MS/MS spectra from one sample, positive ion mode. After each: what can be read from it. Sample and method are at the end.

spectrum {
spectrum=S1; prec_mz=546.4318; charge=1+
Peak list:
429.374 [100] = C29H49O2+
165.091 [49] = C10H13O2+
163.112 [12] = C11H15O+
191.107 [6] = C12H15O2+
205.123 [6] = C13H17O2+
177.092 [6] = C11H13O2+
219.138 [5] = C14H19O2+
149.096 [4]
175.112 [3]
233.154 [3]
}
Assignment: Ion formula probably C37H56NO2+. Confidence 0.66. Eluted at 432 s. Collision energy 35.

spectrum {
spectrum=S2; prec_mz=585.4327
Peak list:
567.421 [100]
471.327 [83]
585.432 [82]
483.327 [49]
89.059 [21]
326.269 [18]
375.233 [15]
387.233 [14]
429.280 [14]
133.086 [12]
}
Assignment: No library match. No confident formula. Losses from the precursor: H2O to 567.421. Small ions: 89.059 C4H9O2+. Often a marker: 89.059 (polyethylene glycol unit); isomers are possible. Eluted at 432 s. Collision energy 35.

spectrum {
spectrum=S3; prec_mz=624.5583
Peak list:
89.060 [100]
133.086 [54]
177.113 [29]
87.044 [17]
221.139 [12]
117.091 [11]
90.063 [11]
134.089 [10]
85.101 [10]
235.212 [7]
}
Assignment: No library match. No confident formula. Small ions: 117.091 C6H13O2+, 89.060 C4H9O2+, 87.044 C4H7O2+, 85.101 C6H13+. Often a marker: 89.060 (polyethylene glycol unit); isomers are possible. The spectrum may be mixed. Eluted at 433 s. Collision energy 35.

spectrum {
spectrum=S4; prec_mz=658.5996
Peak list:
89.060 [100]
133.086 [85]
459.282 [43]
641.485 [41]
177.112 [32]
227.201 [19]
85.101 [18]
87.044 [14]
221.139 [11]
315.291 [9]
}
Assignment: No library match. No confident formula. Small ions: 89.060 C4H9O2+, 87.044 C4H7O2+, 85.101 C6H13+. Often a marker: 89.060 (polyethylene glycol unit); isomers are possible. The spectrum may be mixed. Eluted at 434 s. Collision energy 35.

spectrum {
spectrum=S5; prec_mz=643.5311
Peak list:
643.532 [100] = precursor
429.374 [84] = C29H49O2+
165.091 [81] = C10H13O2+
607.509 [50] = C41H67O3+ (2 H2O lost)
625.519 [38] = C41H69O4+ (H2O lost)
89.060 [25]
447.385 [14] = C29H51O3+
133.086 [12]
589.498 [12] = C41H65O2+ (3 H2O lost)
205.122 [11] = C13H17O2+
}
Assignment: Likely formula C41H70O5 ([M+H]+, ion C41H71O5+). Confidence 0.82. Eluted at 435 s. Collision energy 35.

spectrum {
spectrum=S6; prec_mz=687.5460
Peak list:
528.515 [100] = C36H66NO+
206.191 [76] = C14H24N+
234.222 [69] = C16H28N+
687.548 [24] = precursor
546.526 [20] = C36H68NO2+
89.060 [13]
133.086 [12]
105.070 [7] = C8H9+
445.326 [7]
647.198 [5]
}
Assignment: Probably PE-Cer 36:2;O2, C38H75N2O6P, as [M+H]+. Confidence 0.76. The spectrum may be mixed. Eluted at 436 s. Collision energy 35.

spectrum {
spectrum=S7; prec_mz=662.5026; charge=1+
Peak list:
136.062 [100] = C5H6N5+
662.502 [42] = precursor
}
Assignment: Ion formula probably C40H64N5O3+. A better scan would help confirm this. Confidence 0.79. Eluted at 437 s. Collision energy 35.

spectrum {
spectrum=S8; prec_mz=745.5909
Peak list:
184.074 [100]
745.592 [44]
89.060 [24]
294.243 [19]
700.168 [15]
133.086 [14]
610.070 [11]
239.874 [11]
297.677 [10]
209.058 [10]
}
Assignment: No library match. No confident formula. Small ions: 89.060 C4H9O2+. Often a marker: 89.060 (polyethylene glycol unit); isomers are possible. Eluted at 438 s. Collision energy 35.

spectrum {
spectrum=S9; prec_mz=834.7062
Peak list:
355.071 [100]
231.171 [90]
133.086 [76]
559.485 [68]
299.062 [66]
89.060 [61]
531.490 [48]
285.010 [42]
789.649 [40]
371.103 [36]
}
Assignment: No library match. No confident formula. Losses from the precursor: C2H7N to 789.649. Small ions: 89.060 C4H9O2+. Often a marker: 89.060 (polyethylene glycol unit); isomers are possible. The spectrum may be mixed. Eluted at 438 s. Collision energy 35.

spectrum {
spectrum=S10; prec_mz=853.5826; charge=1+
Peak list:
593.552 [100] = C38H73O4+
95.086 [5] = C7H11+
853.571 [4] = precursor
123.117 [4]
109.101 [3]
793.444 [3]
183.024 [3]
270.121 [3]
793.539 [3]
239.238 [2]
}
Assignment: Ion formula probably C44H86O13P+. Class: Glycerophospholipids. Confidence 0.72. Eluted at 440 s. Collision energy 35.

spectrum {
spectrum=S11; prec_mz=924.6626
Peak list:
397.296 [100] = C23H41O5+
383.281 [96] = C22H39O5+
401.292 [78] = C25H39NO3+•
415.307 [71] = C23H43O6+
145.050 [53] = C6H9O4+
127.039 [38] = C6H7O3+
97.028 [34] = C5H5O2+
133.086 [31]
95.086 [29] = C7H11+
109.029 [22] = C6H5O2+
}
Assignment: Ion formula probably C48H94NO15+. Confidence 0.73. Eluted at 440 s. Collision energy 35.

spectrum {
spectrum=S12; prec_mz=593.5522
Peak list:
89.060 [100]
133.086 [71]
177.113 [36]
87.044 [21] = C4H7O2+
85.101 [17] = C6H13+
221.139 [12]
593.549 [10] = precursor
117.091 [7] = C6H13O2+
97.101 [7] = C7H13+
115.087 [7]
}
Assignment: Ion formula probably C38H73O4+. Confidence 0.70. The spectrum may be mixed. Eluted at 440 s. Collision energy 35.

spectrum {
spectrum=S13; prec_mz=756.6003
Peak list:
276.269 [100] = C19H34N+
558.526 [58] = C37H68NO2+
576.537 [36] = C37H70NO3+
738.591 [28] = C43H80NO8+ (H2O lost)
259.243 [19] = C19H31+
89.060 [15]
133.086 [14]
300.291 [13] = C18H38NO2+
396.350 [12]
560.542 [11] = C37H70NO2+
}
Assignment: Likely formula C43H81NO9 ([M+H]+, ion C43H82NO9+). Class: Sphingolipids. Confidence 0.98. The spectrum may be mixed. Eluted at 440 s. Collision energy 35.

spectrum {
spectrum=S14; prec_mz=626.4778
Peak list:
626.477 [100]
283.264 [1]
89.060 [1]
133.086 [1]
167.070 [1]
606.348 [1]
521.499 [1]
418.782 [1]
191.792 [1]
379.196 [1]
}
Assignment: Ion formula C37H65NNaO5+; adduct and structure open. Another ion of the same compound would help confirm this. Eluted at 442 s. Collision energy 35.

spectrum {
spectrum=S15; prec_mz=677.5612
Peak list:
536.542 [100] = C35H70NO2+
518.531 [7] = C35H68NO+
81.070 [3]
95.086 [2]
115.087 [2]
}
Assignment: A weak lead: PE-Cer 35:0;O2, C37H77N2O6P, [M+H]+. Confidence 0.52. Eluted at 443 s. Collision energy 35.

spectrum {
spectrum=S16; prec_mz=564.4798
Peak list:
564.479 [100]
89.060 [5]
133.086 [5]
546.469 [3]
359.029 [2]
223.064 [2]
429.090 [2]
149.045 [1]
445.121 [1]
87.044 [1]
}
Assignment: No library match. No confident formula. Losses from the precursor: H2O to 546.469. Small ions: 149.045 C5H9O5+, 89.060 C4H9O2+, 87.044 C4H7O2+. Often a marker: 89.060 (polyethylene glycol unit); isomers are possible. Eluted at 443 s. Collision energy 35.

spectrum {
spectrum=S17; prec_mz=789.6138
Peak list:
184.074 [100] = C5H15NO4P+
185.077 [26]
789.615 [23] = precursor
186.078 [18]
86.097 [9] = C5H12N+
125.000 [7] = C2H6O4P+
133.086 [5]
89.060 [4]
544.584 [3]
409.264 [2]
}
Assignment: Ion formula probably C43H86N2O8P+. Another ion of the same compound would help confirm this. Confidence 0.64. Eluted at 445 s. Collision energy 35.

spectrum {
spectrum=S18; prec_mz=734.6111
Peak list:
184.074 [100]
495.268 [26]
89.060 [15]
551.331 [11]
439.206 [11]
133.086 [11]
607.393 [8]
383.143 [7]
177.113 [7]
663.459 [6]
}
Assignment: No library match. No confident formula. Small ions: 89.060 C4H9O2+. Often a marker: 89.060 (polyethylene glycol unit); isomers are possible. Eluted at 445 s. Collision energy 35.

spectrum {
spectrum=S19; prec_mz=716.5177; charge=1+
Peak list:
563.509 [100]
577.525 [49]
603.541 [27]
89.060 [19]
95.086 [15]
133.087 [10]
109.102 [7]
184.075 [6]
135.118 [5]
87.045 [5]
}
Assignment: Ion formula probably C35H74NO13+. This spectrum alone may not be enough to confirm it. The spectrum may be mixed. Eluted at 446 s. Collision energy 35.

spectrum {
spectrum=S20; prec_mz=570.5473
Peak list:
89.060 [100]
133.086 [84]
371.229 [79]
552.536 [58] = C35H70NO3+ (H2O lost)
553.432 [49]
177.112 [31]
85.101 [21] = C6H13+
227.201 [20] = C14H27O2+
534.526 [14] = C35H68NO2+ (2 H2O lost)
570.545 [13] = precursor
}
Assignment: A weak lead: Cer 35:0;O3, C35H71NO4, [M+H]+. Confidence 0.68. The spectrum may be mixed. Eluted at 446 s. Collision energy 35.

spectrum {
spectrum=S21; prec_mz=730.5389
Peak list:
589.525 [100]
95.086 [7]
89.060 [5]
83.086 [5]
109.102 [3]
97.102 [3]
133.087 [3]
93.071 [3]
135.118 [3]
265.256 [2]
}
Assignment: Ion formula probably C40H77NO8P+. Eluted at 446 s. Collision energy 35.

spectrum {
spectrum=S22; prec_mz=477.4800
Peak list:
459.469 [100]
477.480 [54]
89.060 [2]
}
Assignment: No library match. Tentative formulas, best first: C31H61N2O+ (score 0.85, explains 75%). Top candidate: [M+H]+ of C31H60N2O. Losses from the precursor: H2O to 459.469. Eluted at 447 s. Collision energy 35.

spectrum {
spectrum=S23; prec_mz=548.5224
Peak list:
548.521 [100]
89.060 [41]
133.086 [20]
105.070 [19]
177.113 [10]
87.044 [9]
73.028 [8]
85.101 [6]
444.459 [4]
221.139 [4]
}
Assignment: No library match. No confident formula. Small ions: 105.070 C8H9+, 89.060 C4H9O2+, 87.044 C4H7O2+, 85.101 C6H13+, 73.028 C3H5O2+. Often a marker: 89.060 (polyethylene glycol unit); isomers are possible. The spectrum may be mixed. Eluted at 447 s. Collision energy 35.

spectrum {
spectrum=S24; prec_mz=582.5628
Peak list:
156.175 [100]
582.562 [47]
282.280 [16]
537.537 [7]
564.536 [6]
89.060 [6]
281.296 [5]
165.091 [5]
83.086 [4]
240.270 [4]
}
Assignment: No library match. Tentative formulas, best first: C40H72NO+ (score 0.61, explains 43%). Under C40H72NO+: peaks explained: 282.280 C18H36NO+, 156.175 C10H22N+, 83.086 C6H11+. The spectrum may be mixed. Eluted at 448 s. Collision energy 35.

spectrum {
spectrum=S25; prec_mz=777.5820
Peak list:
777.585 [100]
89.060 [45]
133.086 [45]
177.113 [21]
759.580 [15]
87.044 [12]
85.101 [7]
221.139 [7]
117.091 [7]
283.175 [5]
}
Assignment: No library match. No confident formula. Small ions: 117.091 C6H13O2+, 89.060 C4H9O2+, 87.044 C4H7O2+, 85.101 C6H13+. Often a marker: 89.060 (polyethylene glycol unit); isomers are possible. The spectrum may be mixed. Eluted at 448 s. Collision energy 35.

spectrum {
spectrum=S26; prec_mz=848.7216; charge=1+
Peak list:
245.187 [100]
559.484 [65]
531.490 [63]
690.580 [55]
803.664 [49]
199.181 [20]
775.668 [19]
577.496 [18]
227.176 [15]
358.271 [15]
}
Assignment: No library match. No confident formula. Losses from the precursor: C2H7N to 803.664. Eluted at 449 s. Collision energy 35.

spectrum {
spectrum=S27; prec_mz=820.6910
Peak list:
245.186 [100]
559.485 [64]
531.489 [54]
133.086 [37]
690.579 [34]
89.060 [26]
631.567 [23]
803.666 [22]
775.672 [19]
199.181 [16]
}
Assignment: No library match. No confident formula. Small ions: 89.060 C4H9O2+. Often a marker: 89.060 (polyethylene glycol unit); isomers are possible. The spectrum may be mixed. Eluted at 450 s. Collision energy 35.

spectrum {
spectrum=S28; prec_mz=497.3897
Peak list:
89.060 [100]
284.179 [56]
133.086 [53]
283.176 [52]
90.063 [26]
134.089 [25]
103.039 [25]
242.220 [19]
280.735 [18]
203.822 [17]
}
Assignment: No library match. No confident formula. Small ions: 103.039 C4H7O3+, 89.060 C4H9O2+. Often a marker: 89.060 (polyethylene glycol unit); isomers are possible. The spectrum may be mixed. Eluted at 451 s. Collision energy 35.

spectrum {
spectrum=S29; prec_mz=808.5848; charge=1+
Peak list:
808.585 [100] = precursor
749.511 [56] = C41H75NaO8P+ (C3H9N lost)
625.518 [38]
146.982 [26] = C2H5NaO4P+
603.535 [9]
482.576 [5]
347.249 [4]
283.716 [4]
314.058 [4]
315.216 [4] = C17H31O5+
}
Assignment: Ion formula probably C44H84NNaO8P+. Class: Glycerophospholipids. Confidence 0.64. Eluted at 451 s. Collision energy 35.

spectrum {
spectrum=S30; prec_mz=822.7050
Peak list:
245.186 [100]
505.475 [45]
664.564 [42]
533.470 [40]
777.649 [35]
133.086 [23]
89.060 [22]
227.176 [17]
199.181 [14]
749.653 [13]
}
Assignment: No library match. No confident formula. Small ions: 89.060 C4H9O2+. Often a marker: 89.060 (polyethylene glycol unit); isomers are possible. The spectrum may be mixed. Eluted at 452 s. Collision energy 35.

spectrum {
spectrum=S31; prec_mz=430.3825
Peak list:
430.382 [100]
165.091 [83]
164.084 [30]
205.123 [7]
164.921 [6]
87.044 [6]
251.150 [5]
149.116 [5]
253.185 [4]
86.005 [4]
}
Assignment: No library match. No confident formula. Small ions: 165.091 C10H13O2+, 87.044 C4H7O2+. Eluted at 453 s. Collision energy 35.

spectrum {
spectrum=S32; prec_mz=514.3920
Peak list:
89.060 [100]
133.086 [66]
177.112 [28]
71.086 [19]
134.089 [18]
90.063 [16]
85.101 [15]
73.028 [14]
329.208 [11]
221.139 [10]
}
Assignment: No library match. No confident formula. Small ions: 89.060 C4H9O2+, 85.101 C6H13+, 73.028 C3H5O2+, 71.086 C5H11+. Often a marker: 89.060 (polyethylene glycol unit); isomers are possible. Eluted at 453 s. Collision energy 35.

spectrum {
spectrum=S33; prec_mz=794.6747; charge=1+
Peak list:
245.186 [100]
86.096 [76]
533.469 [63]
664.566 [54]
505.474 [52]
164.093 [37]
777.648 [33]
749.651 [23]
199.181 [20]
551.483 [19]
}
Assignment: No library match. No confident formula. Losses from the precursor: NH3 to 777.648, CH3NO to 749.651. Small ions: 164.093 C7H10N5+, 86.096 C5H12N+. Eluted at 453 s. Collision energy 35.

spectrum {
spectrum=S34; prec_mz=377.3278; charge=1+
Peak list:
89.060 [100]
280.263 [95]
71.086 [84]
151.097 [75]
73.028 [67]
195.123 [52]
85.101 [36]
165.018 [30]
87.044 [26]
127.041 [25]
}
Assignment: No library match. No confident formula. Small ions: 151.097 C6H15O4+, 89.060 C4H9O2+, 87.044 C4H7O2+, 85.101 C6H13+, 73.028 C3H5O2+, 71.086 C5H11+. Often a marker: 89.060 (polyethylene glycol unit); isomers are possible. Eluted at 454 s. Collision energy 35.

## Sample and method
Sample origin: Homo sapiens
MS platform: Obitrap ID-X Tribrid
Study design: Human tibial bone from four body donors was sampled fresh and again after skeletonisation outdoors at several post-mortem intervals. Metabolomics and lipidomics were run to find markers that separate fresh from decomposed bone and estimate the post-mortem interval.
Run details: decomposition stage: Skeletonised; time: 219 days post-mortem; method: reversed-phase C18, positive ESI, lipidomics; clinical group: deceased body donor; material: tibial bone
Title: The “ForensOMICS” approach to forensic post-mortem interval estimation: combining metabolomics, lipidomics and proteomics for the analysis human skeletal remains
